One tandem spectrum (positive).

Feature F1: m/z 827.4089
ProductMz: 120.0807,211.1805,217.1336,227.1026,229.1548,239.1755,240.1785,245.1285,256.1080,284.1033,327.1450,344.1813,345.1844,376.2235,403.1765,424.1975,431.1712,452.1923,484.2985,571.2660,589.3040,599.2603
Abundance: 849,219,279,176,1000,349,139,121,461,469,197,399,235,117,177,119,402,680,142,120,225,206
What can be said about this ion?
Ion formula probably C43H55N8O9+. (p = 0.56). Elutes at 7.0 min.
Peaks:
  120.0807 = C8H10N+
  211.1805 = C12H23N2O+
  217.1336 = C13H17N2O+
  227.1026 = C10H15N2O4+
  229.1548 = C11H21N2O3+
  239.1755 = C13H23N2O2+
  245.1285 = C14H17N2O2+
  256.1080 = C14H14N3O2+
  284.1033 = C15H14N3O3+
  344.1813 = C15H26N3O6+
  599.2603 = C32H35N6O6+

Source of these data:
Sample origin: Escherichia coli
MS platform: Orbitrap ID-X
This injection: extract: XAD resin; method: Orbitrap ID-X LC-MS/MS; medium: LB
Data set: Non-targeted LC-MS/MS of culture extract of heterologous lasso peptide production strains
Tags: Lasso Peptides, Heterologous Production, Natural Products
